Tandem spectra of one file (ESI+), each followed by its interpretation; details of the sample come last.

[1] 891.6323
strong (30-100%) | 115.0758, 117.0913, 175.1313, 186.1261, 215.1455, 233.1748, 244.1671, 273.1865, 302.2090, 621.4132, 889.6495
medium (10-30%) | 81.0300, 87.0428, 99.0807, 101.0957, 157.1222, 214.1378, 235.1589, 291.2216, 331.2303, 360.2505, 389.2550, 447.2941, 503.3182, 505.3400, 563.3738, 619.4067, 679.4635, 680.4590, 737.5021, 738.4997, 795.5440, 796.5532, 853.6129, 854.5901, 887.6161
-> Small ions: 117.0913 C6H13O2+, 115.0758 C6H11O2+, 99.0807 C6H11O+. RT 9.3 min.

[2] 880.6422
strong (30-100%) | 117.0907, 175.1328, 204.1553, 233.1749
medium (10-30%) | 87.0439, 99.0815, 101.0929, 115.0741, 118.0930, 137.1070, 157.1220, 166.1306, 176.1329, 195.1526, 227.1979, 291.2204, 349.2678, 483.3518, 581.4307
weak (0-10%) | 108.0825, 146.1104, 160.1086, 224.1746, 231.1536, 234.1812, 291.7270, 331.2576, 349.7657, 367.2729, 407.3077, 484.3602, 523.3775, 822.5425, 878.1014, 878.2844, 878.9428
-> Small ions: 137.1070 C8H13N2+, 87.0439 C4H7O2+. RT 9.3 min.

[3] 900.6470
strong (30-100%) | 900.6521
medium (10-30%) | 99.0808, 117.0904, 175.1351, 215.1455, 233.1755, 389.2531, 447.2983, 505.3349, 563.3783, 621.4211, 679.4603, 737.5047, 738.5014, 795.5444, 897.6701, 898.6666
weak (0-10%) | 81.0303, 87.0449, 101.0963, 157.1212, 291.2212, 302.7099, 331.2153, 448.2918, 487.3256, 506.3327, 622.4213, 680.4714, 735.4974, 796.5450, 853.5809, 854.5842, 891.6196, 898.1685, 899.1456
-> Small ions: 101.0963 C6H13O+, 99.0808 C6H11O+. RT 9.3 min.

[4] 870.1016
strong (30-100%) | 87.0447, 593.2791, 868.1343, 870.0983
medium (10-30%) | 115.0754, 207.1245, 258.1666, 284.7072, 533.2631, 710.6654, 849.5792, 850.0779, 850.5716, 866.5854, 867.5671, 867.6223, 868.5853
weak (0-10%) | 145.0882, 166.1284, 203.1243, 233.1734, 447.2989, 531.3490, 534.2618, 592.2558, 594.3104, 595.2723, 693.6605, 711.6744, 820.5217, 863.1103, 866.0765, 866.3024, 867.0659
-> Small ions: 115.0754 C6H11O2+, 87.0447 C4H7O2+. RT 9.3 min.

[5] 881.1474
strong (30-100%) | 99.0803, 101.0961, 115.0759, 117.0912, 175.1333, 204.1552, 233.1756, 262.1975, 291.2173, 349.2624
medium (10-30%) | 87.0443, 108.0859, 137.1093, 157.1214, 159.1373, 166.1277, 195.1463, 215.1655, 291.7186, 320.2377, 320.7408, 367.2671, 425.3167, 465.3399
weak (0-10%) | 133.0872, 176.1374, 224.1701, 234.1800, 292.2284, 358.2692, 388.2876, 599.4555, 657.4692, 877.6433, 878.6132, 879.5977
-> Small ions: 117.0912 C6H13O2+, 115.0759 C6H11O2+, 101.0961 C6H13O+, 87.0443 C4H7O2+. RT 9.4 min.

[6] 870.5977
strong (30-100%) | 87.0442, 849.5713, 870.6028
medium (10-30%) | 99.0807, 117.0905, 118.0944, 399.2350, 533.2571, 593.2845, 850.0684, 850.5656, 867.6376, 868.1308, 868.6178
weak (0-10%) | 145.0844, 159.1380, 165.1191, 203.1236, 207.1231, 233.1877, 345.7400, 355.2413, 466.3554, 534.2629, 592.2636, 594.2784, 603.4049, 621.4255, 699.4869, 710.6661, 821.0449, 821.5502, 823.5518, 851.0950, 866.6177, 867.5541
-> Small ions: 159.1380 C9H19O2+, 99.0807 C6H11O+, 87.0442 C4H7O2+. RT 9.4 min.

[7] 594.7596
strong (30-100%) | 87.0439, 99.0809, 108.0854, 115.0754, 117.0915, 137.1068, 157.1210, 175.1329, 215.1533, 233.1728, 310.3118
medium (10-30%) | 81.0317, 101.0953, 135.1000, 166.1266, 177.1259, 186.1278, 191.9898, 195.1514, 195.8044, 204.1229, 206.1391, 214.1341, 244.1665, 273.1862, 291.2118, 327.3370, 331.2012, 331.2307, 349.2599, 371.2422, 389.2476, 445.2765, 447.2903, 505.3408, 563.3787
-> Small ions: 137.1068 C8H13N2+, 117.0915 C6H13O2+, 115.0754 C6H11O2+, 99.0809 C6H11O+, 87.0439 C4H7O2+. RT 9.4 min.

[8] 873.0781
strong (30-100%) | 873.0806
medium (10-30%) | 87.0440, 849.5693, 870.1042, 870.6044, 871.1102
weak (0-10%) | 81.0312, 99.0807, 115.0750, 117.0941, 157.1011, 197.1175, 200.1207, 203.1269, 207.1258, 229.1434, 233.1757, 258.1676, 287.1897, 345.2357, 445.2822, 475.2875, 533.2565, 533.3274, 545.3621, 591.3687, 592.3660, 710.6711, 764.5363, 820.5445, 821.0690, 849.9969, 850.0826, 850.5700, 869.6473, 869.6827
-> Small ions: 157.1011 C12H13+, 99.0807 C6H11O+, 87.0440 C4H7O2+. RT 9.4 min.

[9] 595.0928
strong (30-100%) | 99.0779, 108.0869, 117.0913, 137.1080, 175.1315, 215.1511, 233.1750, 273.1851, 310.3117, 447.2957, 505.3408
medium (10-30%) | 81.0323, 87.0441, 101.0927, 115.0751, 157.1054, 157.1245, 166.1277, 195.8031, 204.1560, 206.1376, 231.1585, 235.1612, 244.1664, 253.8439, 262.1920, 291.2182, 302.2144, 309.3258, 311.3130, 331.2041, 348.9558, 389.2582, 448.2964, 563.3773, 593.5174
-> Small ions: 137.1080 C8H13N2+, 117.0913 C6H13O2+, 87.0441 C4H7O2+. RT 9.4 min.

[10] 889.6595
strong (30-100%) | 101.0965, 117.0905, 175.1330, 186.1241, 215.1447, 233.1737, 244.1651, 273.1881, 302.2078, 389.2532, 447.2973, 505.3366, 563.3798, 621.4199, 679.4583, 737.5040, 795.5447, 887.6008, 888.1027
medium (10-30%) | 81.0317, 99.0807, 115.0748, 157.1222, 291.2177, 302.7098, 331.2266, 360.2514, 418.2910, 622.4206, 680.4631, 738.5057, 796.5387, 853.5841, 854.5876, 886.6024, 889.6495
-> Small ions: 101.0965 C6H13O+, 99.0807 C6H11O+. RT 9.4 min.

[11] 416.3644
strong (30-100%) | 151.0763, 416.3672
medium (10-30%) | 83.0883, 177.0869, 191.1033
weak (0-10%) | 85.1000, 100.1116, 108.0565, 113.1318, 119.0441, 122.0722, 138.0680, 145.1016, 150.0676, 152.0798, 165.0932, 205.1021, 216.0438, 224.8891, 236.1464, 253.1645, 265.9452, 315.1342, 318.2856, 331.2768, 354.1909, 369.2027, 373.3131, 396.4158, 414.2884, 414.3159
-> Small ions: 145.1016 C11H13+, 113.1318 C8H17+, 100.1116 C6H14N+. RT 9.4 min.

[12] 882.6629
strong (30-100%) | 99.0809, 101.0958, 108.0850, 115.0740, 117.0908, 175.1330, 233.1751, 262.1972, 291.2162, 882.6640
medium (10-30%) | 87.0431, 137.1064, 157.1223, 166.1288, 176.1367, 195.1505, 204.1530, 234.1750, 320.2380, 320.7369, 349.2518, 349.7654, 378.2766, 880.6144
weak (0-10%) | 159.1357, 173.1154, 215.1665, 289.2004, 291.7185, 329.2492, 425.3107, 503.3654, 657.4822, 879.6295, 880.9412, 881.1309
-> Small ions: 157.1223 C9H17O2+, 137.1064 C8H13N2+, 99.0809 C6H11O+, 87.0431 C4H7O2+. RT 9.4 min.

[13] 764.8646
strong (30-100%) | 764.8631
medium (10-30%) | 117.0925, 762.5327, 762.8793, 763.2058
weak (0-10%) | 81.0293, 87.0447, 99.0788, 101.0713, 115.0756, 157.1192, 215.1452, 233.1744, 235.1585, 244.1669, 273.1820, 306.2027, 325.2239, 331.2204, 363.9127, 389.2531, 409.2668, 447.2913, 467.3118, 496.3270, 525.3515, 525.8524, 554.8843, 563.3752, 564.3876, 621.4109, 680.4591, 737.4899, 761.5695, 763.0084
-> Small ions: 115.0756 C6H11O2+, 101.0713 C4H9N2O+, 87.0447 C4H7O2+. RT 9.4 min.

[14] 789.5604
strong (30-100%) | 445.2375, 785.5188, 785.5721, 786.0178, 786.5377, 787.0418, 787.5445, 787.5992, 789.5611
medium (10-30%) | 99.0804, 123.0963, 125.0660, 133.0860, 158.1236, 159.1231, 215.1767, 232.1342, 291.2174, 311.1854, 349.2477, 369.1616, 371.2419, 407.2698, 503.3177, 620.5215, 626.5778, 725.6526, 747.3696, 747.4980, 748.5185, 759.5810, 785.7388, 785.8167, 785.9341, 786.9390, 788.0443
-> Small ions: 159.1231 C6H15N4O+, 133.0860 C6H13O3+. RT 9.4 min.

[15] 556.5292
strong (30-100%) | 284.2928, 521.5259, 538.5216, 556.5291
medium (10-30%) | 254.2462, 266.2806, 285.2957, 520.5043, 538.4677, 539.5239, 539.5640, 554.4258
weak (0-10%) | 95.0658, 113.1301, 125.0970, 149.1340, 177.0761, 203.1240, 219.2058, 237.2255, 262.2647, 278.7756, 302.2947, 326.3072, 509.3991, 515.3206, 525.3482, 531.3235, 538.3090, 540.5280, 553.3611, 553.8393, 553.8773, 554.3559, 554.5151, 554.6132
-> C34H70NO4+; most likely C34H69NO4 as [M+H]+. No structure assigned. RT 9.5 min.

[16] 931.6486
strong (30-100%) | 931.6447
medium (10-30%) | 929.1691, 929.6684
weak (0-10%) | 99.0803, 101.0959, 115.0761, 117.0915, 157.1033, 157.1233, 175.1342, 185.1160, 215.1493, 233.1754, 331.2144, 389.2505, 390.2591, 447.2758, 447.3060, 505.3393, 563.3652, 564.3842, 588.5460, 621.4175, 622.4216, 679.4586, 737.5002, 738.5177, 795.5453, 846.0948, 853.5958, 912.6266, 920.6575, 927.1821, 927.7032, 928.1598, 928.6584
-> Small ions: 117.0915 C6H13O2+, 115.0761 C6H11O2+. RT 9.5 min.

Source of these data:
Sample origin: Homo sapiens
Instrument: maXis
Run details: material: feces
Dataset: Danone fermentation study
